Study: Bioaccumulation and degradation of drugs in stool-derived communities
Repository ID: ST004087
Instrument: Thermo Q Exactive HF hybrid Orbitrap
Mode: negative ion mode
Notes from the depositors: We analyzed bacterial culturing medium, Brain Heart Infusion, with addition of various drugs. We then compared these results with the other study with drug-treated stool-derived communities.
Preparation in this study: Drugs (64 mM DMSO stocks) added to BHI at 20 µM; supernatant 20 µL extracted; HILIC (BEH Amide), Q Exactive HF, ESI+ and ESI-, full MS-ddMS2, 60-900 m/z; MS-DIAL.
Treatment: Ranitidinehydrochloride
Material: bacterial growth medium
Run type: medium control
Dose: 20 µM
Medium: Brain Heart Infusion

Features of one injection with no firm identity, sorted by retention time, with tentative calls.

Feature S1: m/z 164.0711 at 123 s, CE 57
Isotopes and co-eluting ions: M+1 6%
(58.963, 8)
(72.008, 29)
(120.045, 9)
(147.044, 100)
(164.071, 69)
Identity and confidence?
[M-H]- of C9H11NO2; probably Phenylalanine, NC(Cc1ccccc1)C(=O)O or a near isomer. Class: Carboxylic acids and derivatives. Confidence 0.80.
Possible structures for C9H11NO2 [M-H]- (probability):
- Phenylalanine, NC(Cc1ccccc1)C(=O)O, p=0.44
- other, p=0.56
Peak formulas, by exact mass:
- 72.008 C2H2NO2- (C7H8 lost)
- 120.045 C7H6NO- (C2H4O lost)
- 147.044 C9H7O2- (NH3 lost)
- 164.071 C9H10NO2- precursor

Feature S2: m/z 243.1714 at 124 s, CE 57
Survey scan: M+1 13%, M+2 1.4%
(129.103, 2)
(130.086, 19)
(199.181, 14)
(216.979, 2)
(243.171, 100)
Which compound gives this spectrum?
Ion C12H23N2O3-, likely [M-H]- of C12H24N2O3; structure open. Class: Carboxylic acids and derivatives. Confidence 1.00.
Possible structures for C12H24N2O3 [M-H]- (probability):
- Leucylleucine, CC(C)CC(N)C(=O)NC(CC(C)C)C(=O)O, p=0.30
- H-Leu-Ile-OH, CCC(C)C(NC(=O)C(N)CC(C)C)C(=O)O, p=0.13
- H-Ile-Leu-OH, CCC(C)C(N)C(=O)NC(CC(C)C)C(=O)O, p=0.05
- Isoleucylisoleucine, CCC(C)C(N)C(=O)NC(C(=O)O)C(C)CC, p=0.04
- other, p=0.48
Peak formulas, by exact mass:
- 129.103 C6H13N2O-
- 130.086 C6H12NO2-
- 199.181 C11H23N2O- (CO2 lost)
- 243.171 C12H23N2O3- precursor

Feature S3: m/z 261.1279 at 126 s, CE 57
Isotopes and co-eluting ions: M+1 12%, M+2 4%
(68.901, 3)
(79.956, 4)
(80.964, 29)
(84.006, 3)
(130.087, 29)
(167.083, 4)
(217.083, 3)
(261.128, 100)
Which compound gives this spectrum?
Ion formula probably C11H21N2O3S-. Confidence 0.64.
Possible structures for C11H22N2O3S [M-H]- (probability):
- methionylisoleucine, CCC(C)C(NC(=O)C(N)CCSC)C(=O)O, p=0.15
- Met-Leu, CSCCC(N)C(=O)NC(CC(C)C)C(=O)O, p=0.07
- other, p=0.78
Peak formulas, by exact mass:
- 80.964 HO3S-
- 130.087 C6H12NO2-
- 167.083 C8H11N2O2- (C3H10OS lost)
- 261.128 C11H21N2O3S- precursor

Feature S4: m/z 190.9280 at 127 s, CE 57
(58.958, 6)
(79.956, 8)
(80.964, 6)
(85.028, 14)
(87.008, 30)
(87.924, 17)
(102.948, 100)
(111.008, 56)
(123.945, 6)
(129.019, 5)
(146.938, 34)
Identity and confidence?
Likely inorganic or metal-containing ion. Confidence 0.80. The spectrum may be mixed.

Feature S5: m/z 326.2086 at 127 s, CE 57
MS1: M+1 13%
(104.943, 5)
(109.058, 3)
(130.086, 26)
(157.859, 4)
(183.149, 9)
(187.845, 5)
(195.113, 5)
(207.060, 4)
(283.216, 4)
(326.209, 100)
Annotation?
Ion formula C16H28N3O4-; adduct and structure open. This scan alone may not settle the call. Confidence 0.98.
Peak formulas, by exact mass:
- 130.086 C6H12NO2-
- 183.149 C10H19N2O-
- 195.113 C10H15N2O2-
- 326.209 C16H28N3O4- precursor

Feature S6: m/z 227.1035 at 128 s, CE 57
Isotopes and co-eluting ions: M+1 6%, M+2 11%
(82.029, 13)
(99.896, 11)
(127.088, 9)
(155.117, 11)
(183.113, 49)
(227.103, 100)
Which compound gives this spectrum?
[M-H]- of C10H16N2O4; probably Pyroglutamylvaline, CC(C)C(NC(=O)C1CCC(=O)N1)C(=O)O or a near isomer. Class: Carboxylic acids and derivatives. This scan alone may not settle the call. Confidence 0.79.
Possible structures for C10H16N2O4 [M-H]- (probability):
- Pyroglutamylvaline, CC(C)C(NC(=O)C1CCC(=O)N1)C(=O)O, p=0.79
- 2-[(5-oxopyrrolidine-2-carbonyl)amino]pentanoic acid, CCCC(NC(=O)C1CCC(=O)N1)C(=O)O, p=0.04
- other, p=0.17
Peak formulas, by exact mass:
- 82.029 C4H4NO-
- 127.088 C6H11N2O-
- 155.117 C8H15N2O- (C2O3 lost)
- 183.113 C9H15N2O2- (CO2 lost)
- 227.103 C10H15N2O4- precursor

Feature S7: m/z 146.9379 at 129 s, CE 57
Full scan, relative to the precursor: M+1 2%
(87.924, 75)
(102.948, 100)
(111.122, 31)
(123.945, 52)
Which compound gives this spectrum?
Probably not a sample metabolite as such: iron adduct ion, FeC2H3O4-. Confidence 0.96.

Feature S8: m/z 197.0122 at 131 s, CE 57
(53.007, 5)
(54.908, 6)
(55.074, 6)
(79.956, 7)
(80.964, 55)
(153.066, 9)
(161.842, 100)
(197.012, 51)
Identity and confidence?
Ion formula C5H9O6S-; adduct and structure open. This scan alone may not settle the call. The spectrum may be mixed.

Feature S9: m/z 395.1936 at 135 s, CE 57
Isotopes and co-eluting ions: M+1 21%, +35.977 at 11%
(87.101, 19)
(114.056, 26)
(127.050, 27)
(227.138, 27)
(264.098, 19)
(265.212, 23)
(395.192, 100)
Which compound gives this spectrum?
Ion C18H27N4O6-, likely [M-H]- of C18H28N4O6; structure open. Class: Polypeptides. This scan alone may not settle the call. Confidence 0.93.
Possible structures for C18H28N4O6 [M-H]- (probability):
- CCC(C)C(NC(=O)C1CCCN1C(=O)CNC(=O)C1CCC(=O)N1)C(=O)O (in silico), p=0.08
- CC(C)CC(NC(=O)C1CCCN1C(=O)CNC(=O)C1CCC(=O)N1)C(=O)O (in silico), p=0.07
- other, p=0.85
Peak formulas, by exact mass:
- 114.056 C5H8NO2-
- 127.050 C5H7N2O2-
- 227.138 C11H19N2O3-
- 264.098 C12H14N3O4-
- 395.192 C18H27N4O6- precursor

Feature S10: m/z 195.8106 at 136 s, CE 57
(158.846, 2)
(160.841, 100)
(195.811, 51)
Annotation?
Likely inorganic or metal-containing ion. Confidence 0.80.

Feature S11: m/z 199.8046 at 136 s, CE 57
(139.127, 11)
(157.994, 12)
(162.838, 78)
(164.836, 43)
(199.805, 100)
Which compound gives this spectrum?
Likely inorganic or metal-containing ion. Confidence 0.65.

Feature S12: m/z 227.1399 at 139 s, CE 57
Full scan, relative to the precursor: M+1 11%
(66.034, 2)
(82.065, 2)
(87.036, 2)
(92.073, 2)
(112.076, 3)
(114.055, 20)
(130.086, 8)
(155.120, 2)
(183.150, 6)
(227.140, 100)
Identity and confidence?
Tentatively H-Ile-Pro-OH, CCC(C)C(N)C(=O)N1CCCC1C(=O)O or a related isomer (C11H20N2O3, [M-H]-). Class: Carboxylic acids and derivatives. Confidence 0.50.
Possible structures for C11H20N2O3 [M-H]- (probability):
- Leucylproline, CC(C)CC(N)C(=O)N1CCCC1C(=O)O, p=0.30
- H-Ile-Pro-OH, CCC(C)C(N)C(=O)N1CCCC1C(=O)O, p=0.18
- other, p=0.52
Peak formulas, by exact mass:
- 66.034 C4H4N-
- 82.065 C5H8N-
- 112.076 C6H10NO-
- 114.055 C5H8NO2-
- 130.086 C6H12NO2- (C5H7NO lost)
- 183.150 C10H19N2O- (CO2 lost)
- 227.140 C11H19N2O3- precursor

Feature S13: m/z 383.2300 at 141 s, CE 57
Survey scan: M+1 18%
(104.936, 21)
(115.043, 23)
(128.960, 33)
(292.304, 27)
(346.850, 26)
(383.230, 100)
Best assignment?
Ion formula C18H31N4O5-; adduct and structure open. This scan alone may not settle the call.

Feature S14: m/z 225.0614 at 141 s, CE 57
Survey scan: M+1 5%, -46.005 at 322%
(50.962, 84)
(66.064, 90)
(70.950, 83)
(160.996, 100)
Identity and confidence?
Ion formula probably C7H13O8-. Much of the strong signal is not assigned to this ion.

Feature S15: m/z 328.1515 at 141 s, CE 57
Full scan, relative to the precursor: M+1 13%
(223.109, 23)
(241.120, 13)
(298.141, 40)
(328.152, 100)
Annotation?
Ion C14H22N3O6-, likely [M-H]- of C14H23N3O6; structure open. This scan alone may not settle the call. Confidence 0.70.
Peak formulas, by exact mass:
- 223.109 C11H15N2O3-
- 298.141 C13H20N3O5- (CH2O lost)
- 328.152 C14H22N3O6- precursor
